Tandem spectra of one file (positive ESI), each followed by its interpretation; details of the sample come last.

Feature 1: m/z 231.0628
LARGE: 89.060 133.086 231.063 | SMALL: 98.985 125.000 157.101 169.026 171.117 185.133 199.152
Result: [M+H]+ of C6H15O7P; a weak lead is 2-[2-(2-hydroxyethoxy)ethoxy]ethyl dihydrogen phosphate, O=P(O)(O)OCCOCCOCCO or something close to it. It comes off at 7.3 min.
Peak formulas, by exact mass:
  89.060: C4H9O2+ (C2H7O5P lost)
  98.985: H4O4P+ (C6H12O3 lost)
  125.000: C2H6O4P+ (C4H10O3 lost)
  169.026: C4H10O5P+ (C2H6O2 lost)
  231.063: precursor
Possible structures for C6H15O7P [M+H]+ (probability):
  2-[2-(2-hydroxyethoxy)ethoxy]ethyl dihydrogen phosphate, O=P(O)(O)OCCOCCOCCO (0.29)
  none of these (0.71)

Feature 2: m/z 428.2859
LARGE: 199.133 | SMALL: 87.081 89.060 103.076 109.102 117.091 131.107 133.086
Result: Small ions: 131.107 C7H15O2+, 117.091 C6H13O2+, 109.102 C8H13+, 103.076 C5H11O2+, 89.060 C4H9O2+, 87.081 C5H11O+. Candidate ion formulas, none certain: C19H42NO9+ (score 0.48, explains 84%). It comes off at 6.8 min.

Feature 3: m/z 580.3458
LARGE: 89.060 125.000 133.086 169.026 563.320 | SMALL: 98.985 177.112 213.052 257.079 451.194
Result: Candidate ion formulas, none certain: C29H51NNaO9+ (score 0.66, explains 92%). If right, neutral C29H51NO9, [M+Na]+. If C29H51NNaO9+: peaks explained: 563.320 C29H48NaO9+, 451.194 C21H32NaO9+, 177.112 C8H17O4+, 89.060 C4H9O2+. It comes off at 8.1 min.

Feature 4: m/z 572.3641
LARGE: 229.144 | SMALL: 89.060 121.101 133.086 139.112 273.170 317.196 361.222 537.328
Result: Tentatively O=C(CCCCCCCCC(=O)OCCOCCOCCOCCO)OCCOCCOCCOCCO (C26H50O12, [M+NH4]+). It comes off at 7.0 min.
Peak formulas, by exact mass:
  89.060: C4H9O2+
  121.101: C9H13+
  139.112: C9H15O+
  229.144: C12H21O4+
  273.170: C14H25O5+
Possible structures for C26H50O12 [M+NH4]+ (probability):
  O=C(CCCCCCCCC(=O)OCCOCCOCCOCCO)OCCOCCOCCOCCO (0.67)
  none of these (0.33)

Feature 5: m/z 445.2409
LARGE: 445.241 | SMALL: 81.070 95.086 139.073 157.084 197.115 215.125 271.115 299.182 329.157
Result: Best ion formula, uncertain: C20H38NaO9+. It comes off at 8.1 min.
Peak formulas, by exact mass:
  81.070: C6H9+
  95.086: C7H11+
  139.073: C6H12NaO2+
  157.084: C6H14NaO3+
  197.115: C9H18NaO3+
  215.125: C9H20NaO4+
  271.115: C11H20NaO6+ (C9H18O3 lost)
  445.241: precursor

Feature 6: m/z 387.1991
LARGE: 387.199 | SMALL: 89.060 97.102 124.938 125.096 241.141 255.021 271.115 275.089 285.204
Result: C17H32NaO8+; most likely C17H32O8 as [M+Na]+. No structure assigned. This ion alone may not settle the call. It comes off at 7.4 min.
Peak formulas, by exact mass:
  89.060: C4H9O2+
  97.102: C7H13+
  125.096: C8H13O+
  241.141: C11H22NaO4+ (C6H10O4 lost)
  271.115: C11H20NaO6+ (C6H12O2 lost)
  285.204: C14H30NaO4+ (C3H2O4 lost)
  387.199: precursor

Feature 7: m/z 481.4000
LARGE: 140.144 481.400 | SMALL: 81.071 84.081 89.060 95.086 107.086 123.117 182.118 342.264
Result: [M+H]+ of C28H52N2O4, probably Bis(2,2,6,6-tetramethyl-4-piperidyl)sebacate, CC1(C)CC(OC(=O)CCCCCCCCC(=O)OC2CC(C)(C)NC(C)(C)C2)CC(C)(C)N1. It comes off at 6.3 min.
Peak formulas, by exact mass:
  81.071: C6H9+
  84.081: C5H10N+ tetrahydropyridinium (piperidine type)
  95.086: C7H11+
  123.117: C9H15+
  140.144: C9H18N+ (piece *C1CC(C)(C)NC(C)(C)C1)
  182.118: C10H16NO2+
  342.264: C19H36NO4+ (piece *OC(=O)CCCCCCCCC(=O)OC1CC(C)(C)NC(C)(C)C1)
  481.400: precursor
Possible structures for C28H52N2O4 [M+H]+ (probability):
  Bis(2,2,6,6-tetramethyl-4-piperidyl)sebacate, CC1(C)CC(OC(=O)CCCCCCCCC(=O)OC2CC(C)(C)NC(C)(C)C2)CC(C)(C)N1 (0.77)
  none of these (0.23)

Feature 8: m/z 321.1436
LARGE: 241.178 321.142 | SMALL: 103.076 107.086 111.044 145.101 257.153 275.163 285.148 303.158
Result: Neutral losses: HPO3 to 241.178. Small ions: 145.101 C11H13+, 111.044 C6H7O2+, 107.086 C8H11+, 103.076 C5H11O2+. Candidate ion formulas, none certain: C12H27NaO6P+ (score 0.14, explains 69%). It comes off at 7.2 min.

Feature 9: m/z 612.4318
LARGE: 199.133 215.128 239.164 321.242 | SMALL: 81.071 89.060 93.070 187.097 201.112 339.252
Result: Small ions: 93.070 C7H9+, 89.060 C4H9O2+, 81.071 C6H9+. It comes off at 7.7 min.

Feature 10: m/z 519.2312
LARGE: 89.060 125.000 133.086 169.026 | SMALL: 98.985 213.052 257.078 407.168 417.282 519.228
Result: Small ions: 89.060 C4H9O2+. It comes off at 7.9 min.

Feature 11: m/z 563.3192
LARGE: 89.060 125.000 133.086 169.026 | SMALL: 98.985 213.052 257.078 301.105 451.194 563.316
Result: Best ion formula, uncertain: C27H43N6O7+. The call may need more than this one scan. It comes off at 8.2 min.

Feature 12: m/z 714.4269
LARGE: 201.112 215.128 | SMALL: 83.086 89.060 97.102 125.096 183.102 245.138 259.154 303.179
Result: C33H64NO15+; most likely C33H60O15 as [M+NH4]+. No structure assigned. It comes off at 8.1 min.
Peak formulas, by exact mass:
  83.086: C6H11+
  89.060: C4H9O2+
  97.102: C7H13+
  125.096: C8H13O+
  183.102: C10H15O3+
  201.112: C10H17O4+
  215.128: C11H19O4+
  259.154: C13H23O5+
Possible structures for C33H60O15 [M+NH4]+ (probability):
  O=C(O)CCCCCCCC(=O)OCCOCCOCCOCCOCCOCCOCCOCCOC(=O)CCCCCCC(=O)O (in silico) (0.17)
  none of these (0.83)

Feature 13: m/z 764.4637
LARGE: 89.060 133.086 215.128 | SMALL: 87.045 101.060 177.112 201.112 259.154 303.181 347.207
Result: C34H70NO17+; most likely C34H66O17 as [M+NH4]+. No structure assigned. It comes off at 6.5 min.
Peak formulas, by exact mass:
  87.045: C4H7O2+
  89.060: C4H9O2+
  101.060: C5H9O2+
  177.112: C8H17O4+
  201.112: C10H17O4+
  215.128: C11H19O4+
  259.154: C13H23O5+
  303.181: C15H27O6+
  347.207: C17H31O7+

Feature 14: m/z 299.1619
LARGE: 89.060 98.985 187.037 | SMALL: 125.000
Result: Best ion formula, uncertain: C17H24NaO3+. This ion alone may not settle the call. It comes off at 7.2 min.
Peak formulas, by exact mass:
  187.037: C9H8NaO3+ (C8H16 lost)

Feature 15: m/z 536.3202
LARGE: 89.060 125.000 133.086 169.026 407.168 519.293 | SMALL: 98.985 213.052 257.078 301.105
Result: Small ions: 89.060 C4H9O2+. Candidate ion formulas, none certain: C27H47NNaO8+ (score 0.35, explains 89%). It comes off at 8.0 min.

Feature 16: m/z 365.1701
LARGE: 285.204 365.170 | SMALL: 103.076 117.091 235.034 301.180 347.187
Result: C14H31NaO7P+; most likely C14H31O7P as [M+Na]+. No structure assigned. This ion alone may not settle the call. It comes off at 7.5 min.
Peak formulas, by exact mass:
  103.076: C5H11O2+
  117.091: C6H13O2+
  285.204: C14H30NaO4+ (HPO3 lost)
  365.170: precursor

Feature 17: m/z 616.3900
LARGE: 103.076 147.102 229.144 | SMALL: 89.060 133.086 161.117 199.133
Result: Best ion formula, uncertain: C28H58NO13+. It comes off at 8.0 min.
Peak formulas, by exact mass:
  89.060: C4H9O2+
  103.076: C5H11O2+
  147.102: C7H15O3+
  161.117: C8H17O3+
  199.133: C11H19O3+
  229.144: C12H21O4+

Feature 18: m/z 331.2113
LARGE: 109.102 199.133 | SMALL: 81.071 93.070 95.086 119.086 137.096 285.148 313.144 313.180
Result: Candidate ion formulas, none certain: C17H31O6+ (score 0.77, explains 74%). If right, neutral C17H30O6, [M+H]+. If C17H31O6+: fragments: 199.133 C11H19O3+, 137.096 C9H13O+, 119.086 C9H11+, 109.102 C8H13+, 81.071 C6H9+. It comes off at 6.6 min.

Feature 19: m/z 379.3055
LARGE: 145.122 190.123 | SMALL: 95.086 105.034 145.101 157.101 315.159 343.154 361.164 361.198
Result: Best ion formula, uncertain: C20H43O6+. The call may need more than this one scan. It comes off at 7.0 min.

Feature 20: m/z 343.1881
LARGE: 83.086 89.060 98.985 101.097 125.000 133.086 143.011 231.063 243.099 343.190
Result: Best ion formula, uncertain: C14H32O7P+. It comes off at 7.9 min.
Peak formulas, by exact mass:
  83.086: C6H11+
  89.060: C4H9O2+
  98.985: H4O4P+
  101.097: C6H13O+
  125.000: C2H6O4P+
  143.011: C2H8O5P+
  231.063: C6H16O7P+ (C8H16 lost)
  243.099: C8H20O6P+ (C6H12O lost)
  343.190: precursor
Possible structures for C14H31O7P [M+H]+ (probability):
  bis(2-butoxyethyl) 2-hydroxyethyl phosphate, CCCCOCCOP(=O)(OCCO)OCCOCCCC (0.38)
  2-[2-(2-octoxyethoxy)ethoxy]ethyl dihydrogen phosphate, CCCCCCCCOCCOCCOCCOP(=O)(O)O (0.08)
  CCCCC(CC)COCCOCCOCCOP(=O)(O)O (in silico) (0.04)
  none of these (0.50)

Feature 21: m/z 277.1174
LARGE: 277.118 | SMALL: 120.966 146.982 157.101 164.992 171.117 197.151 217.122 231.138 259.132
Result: Neutral losses: HPO3 to 197.151. It comes off at 6.5 min.

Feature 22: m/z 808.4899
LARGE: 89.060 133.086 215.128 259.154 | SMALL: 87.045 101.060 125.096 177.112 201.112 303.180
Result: Best ion formula, uncertain: C36H74NO18+. It comes off at 6.6 min.
Peak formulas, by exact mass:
  87.045: C4H7O2+
  89.060: C4H9O2+
  101.060: C5H9O2+
  125.096: C8H13O+
  177.112: C8H17O4+
  201.112: C10H17O4+
  215.128: C11H19O4+
  259.154: C13H23O5+

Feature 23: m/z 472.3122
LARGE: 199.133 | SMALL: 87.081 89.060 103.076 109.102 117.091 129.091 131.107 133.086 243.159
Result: Small ions: 131.107 C7H15O2+, 129.091 C7H13O2+, 117.091 C6H13O2+, 109.102 C8H13+, 89.060 C4H9O2+. Candidate ion formulas, none certain: C21H46NO10+ (score 0.46, explains 94%). It comes off at 6.8 min.

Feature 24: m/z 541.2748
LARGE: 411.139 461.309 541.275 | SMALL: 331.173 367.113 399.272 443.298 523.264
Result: Candidate ion formulas, none certain: C28H46O6PS+ (score 0.19, explains 97%). It comes off at 8.2 min.

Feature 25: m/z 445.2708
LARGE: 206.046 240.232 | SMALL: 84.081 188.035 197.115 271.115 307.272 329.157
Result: [M+Na]+ of C20H42N2O5S; probably CCCCCCCCCCCC(=O)NCCC[N+](C)(C)CC(O)CS(=O)(=O)[O-] or a near isomer. Likely class: Fatty Acyls. It comes off at 8.2 min.
Peak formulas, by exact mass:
  197.115: C9H18NaO3+
  240.232: C15H30NO+
  307.272: C17H36N2NaO+ (C3H6O4S lost)
Possible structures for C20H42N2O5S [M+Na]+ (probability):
  CCCCCCCCCCCC(=O)NCCC[N+](C)(C)CC(O)CS(=O)(=O)[O-] (0.77)
  none of these (0.23)

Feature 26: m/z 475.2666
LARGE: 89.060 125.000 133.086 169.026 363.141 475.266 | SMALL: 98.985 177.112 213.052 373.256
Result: Candidate ion formulas, none certain: C25H40NaO7+ (score 0.61, explains 94%). If right, neutral C25H40O7, [M+Na]+. If C25H40NaO7+: assigned ions: 363.141 C17H24NaO7+, 213.052 C11H10NaO3+, 169.026 C9H6NaO2+. It comes off at 7.8 min.

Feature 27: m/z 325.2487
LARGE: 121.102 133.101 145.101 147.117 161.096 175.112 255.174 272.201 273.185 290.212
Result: Best ion formula, uncertain: C18H33N2O3+. A better scan would help confirm this. It comes off at 6.8 min.
Peak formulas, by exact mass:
  121.102: C9H13+
  145.101: C11H13+ (C7H20N2O3 lost)
  147.117: C11H15+ (C7H18N2O3 lost)
  161.096: C11H13O+ (C7H20N2O2 lost)
  175.112: C12H15O+ (C6H18N2O2 lost)
  272.201: C18H26NO+ (2 H2O + NH3 lost)
  290.212: C18H28NO2+ (H2O + NH3 lost)

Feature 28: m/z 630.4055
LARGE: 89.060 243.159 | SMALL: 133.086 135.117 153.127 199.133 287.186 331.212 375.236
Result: C29H60NO13+; most likely C29H56O13 as [M+NH4]+. No structure assigned. It comes off at 7.6 min.
Peak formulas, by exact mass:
  89.060: C4H9O2+
  135.117: C10H15+
  199.133: C11H19O3+
  243.159: C13H23O4+
  287.186: C15H27O5+
  331.212: C17H31O6+
Possible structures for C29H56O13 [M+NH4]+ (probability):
  O=C(O)CCCCCCCCCC(=O)OCCOCCOCCOCCOCCOCCOCCOCCOCCO (in silico) (0.09)
  O=C(CCCCCCCCCC(=O)OCCOCCOCCOCCOCCO)OCCOCCOCCOCCO (in silico) (0.03)
  none of these (0.88)

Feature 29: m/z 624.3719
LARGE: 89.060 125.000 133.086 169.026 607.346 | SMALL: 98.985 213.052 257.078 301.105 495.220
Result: Candidate ion formulas, none certain: C31H55NNaO10+ (score 0.57, explains 91%). If right, neutral C31H55NO10, [M+Na]+. If C31H55NNaO10+: peaks explained: 607.346 C31H52NaO10+, 495.220 C23H36NaO10+, 89.060 C4H9O2+. It comes off at 8.2 min.

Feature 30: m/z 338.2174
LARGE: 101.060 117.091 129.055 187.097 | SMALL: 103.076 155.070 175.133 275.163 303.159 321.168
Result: C15H32NO7+; most likely C15H28O7 as [M+NH4]+. No structure assigned. It comes off at 7.4 min.
Peak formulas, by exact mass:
  101.060: C5H9O2+
  103.076: C5H11O2+
  117.091: C6H13O2+
  129.055: C6H9O3+
  175.133: C9H19O3+ (C6H13NO4 lost)

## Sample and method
Source given for the study: environmental samples
MS platform: Q Exactive
Preparation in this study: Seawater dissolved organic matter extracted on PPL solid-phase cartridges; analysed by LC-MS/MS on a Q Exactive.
Extract: PPL solid phase extraction
Setting: coastal survey (MBHUI)
Material: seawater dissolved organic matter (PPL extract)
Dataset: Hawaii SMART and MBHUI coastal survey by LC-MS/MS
